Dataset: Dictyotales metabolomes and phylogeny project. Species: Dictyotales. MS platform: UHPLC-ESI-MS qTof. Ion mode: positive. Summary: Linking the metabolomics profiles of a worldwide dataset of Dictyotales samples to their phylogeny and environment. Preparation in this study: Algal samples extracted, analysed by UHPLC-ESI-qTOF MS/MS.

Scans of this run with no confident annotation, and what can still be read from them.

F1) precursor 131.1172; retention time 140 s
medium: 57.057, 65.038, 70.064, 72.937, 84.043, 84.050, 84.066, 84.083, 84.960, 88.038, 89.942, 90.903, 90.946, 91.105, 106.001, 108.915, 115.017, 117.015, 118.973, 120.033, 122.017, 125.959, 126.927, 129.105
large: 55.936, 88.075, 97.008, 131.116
Fragments with one fitting formula: 88.075 C4H10NO+.

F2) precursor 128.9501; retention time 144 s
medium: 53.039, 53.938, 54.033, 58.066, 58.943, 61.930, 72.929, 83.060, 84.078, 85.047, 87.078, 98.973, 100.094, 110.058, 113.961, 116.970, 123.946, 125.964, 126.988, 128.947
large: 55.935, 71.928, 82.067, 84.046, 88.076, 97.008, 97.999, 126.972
Best ion formula, uncertain: C2H3Cl2O2+. Some main peaks are unassigned, so the spectrum may be mixed.

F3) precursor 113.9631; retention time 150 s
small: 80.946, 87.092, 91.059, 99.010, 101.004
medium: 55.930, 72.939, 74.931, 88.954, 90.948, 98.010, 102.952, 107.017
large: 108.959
Likely inorganic or metal-containing ion. (p = 0.80)

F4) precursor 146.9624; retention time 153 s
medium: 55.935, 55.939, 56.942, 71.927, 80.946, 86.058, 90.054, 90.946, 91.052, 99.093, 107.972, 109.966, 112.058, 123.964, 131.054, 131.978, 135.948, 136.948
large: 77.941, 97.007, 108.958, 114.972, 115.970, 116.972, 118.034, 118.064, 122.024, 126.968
Likely inorganic or metal-containing ion. (p = 0.65)

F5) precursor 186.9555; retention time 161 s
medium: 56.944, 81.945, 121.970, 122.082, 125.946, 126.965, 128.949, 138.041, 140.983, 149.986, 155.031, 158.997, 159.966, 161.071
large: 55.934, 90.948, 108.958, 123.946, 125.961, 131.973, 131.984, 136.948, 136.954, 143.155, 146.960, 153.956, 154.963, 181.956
Likely inorganic or metal-containing ion. (p = 0.65)

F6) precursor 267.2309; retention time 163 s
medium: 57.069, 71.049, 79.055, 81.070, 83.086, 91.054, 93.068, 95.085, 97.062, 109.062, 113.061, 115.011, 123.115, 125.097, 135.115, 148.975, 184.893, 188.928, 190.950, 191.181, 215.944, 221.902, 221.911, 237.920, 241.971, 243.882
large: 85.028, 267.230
Best ion formula, uncertain: C17H31O2+. (p = 0.87).
Structure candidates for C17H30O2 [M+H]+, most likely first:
Hydroprene, CCOC(=O)C=C(C)C=CCC(C)CCCC(C)C: 0.30
none of these: 0.70
Fragment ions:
267.230 precursor
125.097 C8H13O+
113.061 C6H9O2+
95.085 C7H11+
91.054 C7H7+
85.028 C4H5O2+
83.086 C6H11+
81.070 C6H9+
79.055 C6H7+
71.049 C4H7O+
57.069 C4H9+

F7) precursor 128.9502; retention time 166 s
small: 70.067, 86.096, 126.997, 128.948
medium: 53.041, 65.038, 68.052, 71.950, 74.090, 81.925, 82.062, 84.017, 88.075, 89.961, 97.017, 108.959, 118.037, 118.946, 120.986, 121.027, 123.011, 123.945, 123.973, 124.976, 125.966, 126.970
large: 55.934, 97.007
Best ion formula, uncertain: C2H3Cl2O2+. Some main peaks are unassigned, so the spectrum may be mixed.

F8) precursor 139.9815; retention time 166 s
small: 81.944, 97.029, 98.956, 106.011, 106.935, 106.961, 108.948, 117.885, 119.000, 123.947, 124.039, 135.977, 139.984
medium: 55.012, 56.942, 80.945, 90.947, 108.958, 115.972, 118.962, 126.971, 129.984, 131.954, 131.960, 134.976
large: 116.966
Likely inorganic or metal-containing ion. (p = 0.65)

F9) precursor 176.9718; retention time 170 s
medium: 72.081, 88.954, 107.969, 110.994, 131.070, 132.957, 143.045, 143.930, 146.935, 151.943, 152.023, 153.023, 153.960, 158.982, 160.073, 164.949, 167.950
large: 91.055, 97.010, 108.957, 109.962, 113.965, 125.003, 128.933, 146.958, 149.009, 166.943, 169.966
No annotation.

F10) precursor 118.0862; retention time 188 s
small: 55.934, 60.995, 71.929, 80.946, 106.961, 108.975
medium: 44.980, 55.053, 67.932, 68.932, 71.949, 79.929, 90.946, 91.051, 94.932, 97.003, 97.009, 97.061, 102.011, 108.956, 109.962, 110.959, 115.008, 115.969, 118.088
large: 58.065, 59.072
The ion is C5H12NO2+.

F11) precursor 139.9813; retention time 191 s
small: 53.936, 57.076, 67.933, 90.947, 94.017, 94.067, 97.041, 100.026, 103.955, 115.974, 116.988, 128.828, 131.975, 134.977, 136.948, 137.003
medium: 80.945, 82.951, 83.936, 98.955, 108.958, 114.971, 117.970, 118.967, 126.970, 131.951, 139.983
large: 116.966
Likely inorganic or metal-containing ion. (p = 0.80)

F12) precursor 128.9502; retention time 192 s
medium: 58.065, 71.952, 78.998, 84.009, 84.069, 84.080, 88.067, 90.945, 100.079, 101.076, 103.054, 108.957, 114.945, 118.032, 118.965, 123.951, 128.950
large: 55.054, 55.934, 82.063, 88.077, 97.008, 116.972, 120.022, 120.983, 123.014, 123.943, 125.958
Not annotated.

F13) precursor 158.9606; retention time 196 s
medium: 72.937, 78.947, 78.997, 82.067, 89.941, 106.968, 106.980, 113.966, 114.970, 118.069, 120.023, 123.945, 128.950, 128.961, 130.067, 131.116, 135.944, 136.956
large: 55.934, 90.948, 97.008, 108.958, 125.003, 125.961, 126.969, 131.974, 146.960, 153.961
Likely inorganic or metal-containing ion. (p = 0.80)

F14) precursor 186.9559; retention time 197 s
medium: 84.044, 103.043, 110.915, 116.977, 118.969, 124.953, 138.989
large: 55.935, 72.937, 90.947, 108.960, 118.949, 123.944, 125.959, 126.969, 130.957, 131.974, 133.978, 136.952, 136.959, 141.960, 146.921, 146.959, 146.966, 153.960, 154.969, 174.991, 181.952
Likely inorganic or metal-containing ion. (p = 0.65)

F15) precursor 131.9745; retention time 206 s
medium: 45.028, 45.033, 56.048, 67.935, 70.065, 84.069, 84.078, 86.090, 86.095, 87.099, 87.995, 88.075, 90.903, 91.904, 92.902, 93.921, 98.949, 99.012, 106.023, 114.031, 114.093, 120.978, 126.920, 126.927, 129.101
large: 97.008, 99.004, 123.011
Unknown.

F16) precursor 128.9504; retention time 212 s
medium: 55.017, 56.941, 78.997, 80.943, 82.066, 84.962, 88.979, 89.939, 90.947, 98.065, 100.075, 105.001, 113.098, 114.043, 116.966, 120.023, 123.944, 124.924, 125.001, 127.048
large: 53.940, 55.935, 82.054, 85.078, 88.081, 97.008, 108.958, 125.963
Best ion formula, uncertain: C2H3Cl2O2+. Some main peaks are unassigned, so the spectrum may be mixed.

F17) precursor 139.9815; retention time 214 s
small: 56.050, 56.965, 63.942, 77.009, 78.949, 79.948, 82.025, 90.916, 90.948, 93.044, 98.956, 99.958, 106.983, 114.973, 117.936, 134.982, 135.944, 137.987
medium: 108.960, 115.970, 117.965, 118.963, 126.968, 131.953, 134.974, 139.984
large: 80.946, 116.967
Likely inorganic or metal-containing ion. (p = 0.80)

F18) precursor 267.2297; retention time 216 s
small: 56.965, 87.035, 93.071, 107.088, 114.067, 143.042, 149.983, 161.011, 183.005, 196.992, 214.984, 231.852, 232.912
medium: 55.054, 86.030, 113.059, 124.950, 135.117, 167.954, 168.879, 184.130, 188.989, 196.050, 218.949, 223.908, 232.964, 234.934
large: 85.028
The ion is C17H31O2+. A better scan would help confirm this. (p = 0.93).
Structure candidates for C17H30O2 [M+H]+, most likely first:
Hydroprene, CCOC(=O)C=C(C)C=CCC(C)CCCC(C)C: 0.38
none of these: 0.62
Fragment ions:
135.117 C10H15+
113.059 C6H9O2+
85.028 C4H5O2+
55.054 C4H7+

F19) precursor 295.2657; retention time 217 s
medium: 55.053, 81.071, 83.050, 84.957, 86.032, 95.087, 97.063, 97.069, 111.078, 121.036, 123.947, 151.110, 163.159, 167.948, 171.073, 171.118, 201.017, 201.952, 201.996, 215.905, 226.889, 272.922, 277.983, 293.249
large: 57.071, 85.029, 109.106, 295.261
Fragments with one fitting formula: 85.029 C4H5O2+, 83.050 C5H7O+, 57.071 C4H9+, 55.053 C4H7+.
